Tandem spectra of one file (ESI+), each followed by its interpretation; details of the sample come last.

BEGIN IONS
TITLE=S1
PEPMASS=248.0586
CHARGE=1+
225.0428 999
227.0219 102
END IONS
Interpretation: Reads as siloxane background ion. Retention 1.2 min.

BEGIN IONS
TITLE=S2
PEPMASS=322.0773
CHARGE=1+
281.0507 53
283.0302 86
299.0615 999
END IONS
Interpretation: Reads as siloxane background ion. Retention 1.2 min.

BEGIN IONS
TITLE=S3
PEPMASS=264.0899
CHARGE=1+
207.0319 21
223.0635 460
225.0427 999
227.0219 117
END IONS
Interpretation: Reads as siloxane background ion. Retention 1.2 min.

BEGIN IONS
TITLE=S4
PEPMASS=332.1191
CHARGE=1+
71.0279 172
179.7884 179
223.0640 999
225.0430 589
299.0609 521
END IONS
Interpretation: Reads as siloxane background ion. Retention 1.2 min.

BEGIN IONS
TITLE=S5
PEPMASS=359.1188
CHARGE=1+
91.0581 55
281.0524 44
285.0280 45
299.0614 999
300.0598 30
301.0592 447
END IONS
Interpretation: Reads as siloxane background ion. Retention 1.2 min.

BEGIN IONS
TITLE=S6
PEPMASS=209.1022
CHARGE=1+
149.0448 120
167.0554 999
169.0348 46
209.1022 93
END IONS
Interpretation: Ion formula probably C8H17O6+. Retention 1.2 min.
Assigned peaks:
- 149.0448: C5H9O5+ (loss of C3H8O)
- 167.0554: C5H11O6+ (loss of C3H6)
- 209.1022: C8H17O6+ (precursor)
Possible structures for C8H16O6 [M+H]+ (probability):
- propan-2-yl (2S,3R,4R)-2,3,4,5-tetrahydroxypentanoate, CC(C)OC(=O)C(O)C(O)C(O)CO (0.19)
- none of these (0.81)

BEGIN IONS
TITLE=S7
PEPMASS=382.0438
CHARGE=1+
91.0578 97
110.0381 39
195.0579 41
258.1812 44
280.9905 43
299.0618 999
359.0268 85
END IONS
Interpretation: Reads as siloxane background ion. Retention 1.2 min.

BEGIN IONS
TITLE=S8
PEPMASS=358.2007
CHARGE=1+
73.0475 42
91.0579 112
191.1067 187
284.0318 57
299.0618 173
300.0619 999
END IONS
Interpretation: Ion formula probably C21H28NO4+. Some main peaks are unassigned, so the spectrum may be mixed. Retention 1.3 min.

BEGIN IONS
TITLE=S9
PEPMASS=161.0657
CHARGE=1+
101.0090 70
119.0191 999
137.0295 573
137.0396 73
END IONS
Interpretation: Probably not a sample metabolite as such: magnesium adduct ion, MgC5H13O4+. Retention 1.3 min.

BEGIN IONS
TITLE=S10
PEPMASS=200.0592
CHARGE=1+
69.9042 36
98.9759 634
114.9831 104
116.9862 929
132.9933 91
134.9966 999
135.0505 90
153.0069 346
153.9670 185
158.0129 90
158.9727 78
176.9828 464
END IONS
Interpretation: Probably not a sample metabolite as such: calcium adduct ion, CaC8H13N2Na+. Retention 1.3 min.

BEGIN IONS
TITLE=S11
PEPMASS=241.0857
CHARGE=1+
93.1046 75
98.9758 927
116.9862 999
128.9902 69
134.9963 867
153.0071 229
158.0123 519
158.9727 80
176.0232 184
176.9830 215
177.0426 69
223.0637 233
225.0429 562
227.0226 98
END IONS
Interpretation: Probably not a sample metabolite as such: calcium adduct ion, CaC9H17N2O3+. The spectrum may be mixed. Retention 1.3 min.

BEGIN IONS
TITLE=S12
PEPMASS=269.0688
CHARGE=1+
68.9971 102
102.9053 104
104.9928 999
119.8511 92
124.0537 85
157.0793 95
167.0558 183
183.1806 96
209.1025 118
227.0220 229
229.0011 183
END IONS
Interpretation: Mass differences fit C3H6 to 227.0220. Tentative formulas, best first: C11H14N2O4P+, score 0.25. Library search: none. Retention 1.3 min.

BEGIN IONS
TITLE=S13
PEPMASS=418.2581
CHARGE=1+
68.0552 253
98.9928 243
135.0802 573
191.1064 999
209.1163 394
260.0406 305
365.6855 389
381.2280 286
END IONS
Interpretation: The ion is C24H36NO5+. A better scan would help confirm this. Retention 1.3 min.

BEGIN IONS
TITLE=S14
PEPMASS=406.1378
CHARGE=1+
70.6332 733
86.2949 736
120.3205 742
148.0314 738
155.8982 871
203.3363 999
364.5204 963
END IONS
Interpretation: Reads as siloxane background ion. A better scan would help confirm this. Retention 1.4 min.

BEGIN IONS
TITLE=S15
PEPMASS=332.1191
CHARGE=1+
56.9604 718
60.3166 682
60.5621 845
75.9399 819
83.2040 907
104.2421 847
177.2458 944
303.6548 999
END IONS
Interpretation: Reads as siloxane background ion. A better scan would help confirm this. Retention 1.4 min.

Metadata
Organism: Homo sapiens
Acquired on: Thermo Scientific Q Exactive Orbitrap
Clinical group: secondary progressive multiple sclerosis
Time: 12 months after transplantation
Material: cerebrospinal fluid
Treatment: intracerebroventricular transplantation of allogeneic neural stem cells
Method: lipidomics positive mode
Run details: time group: FU12
Project: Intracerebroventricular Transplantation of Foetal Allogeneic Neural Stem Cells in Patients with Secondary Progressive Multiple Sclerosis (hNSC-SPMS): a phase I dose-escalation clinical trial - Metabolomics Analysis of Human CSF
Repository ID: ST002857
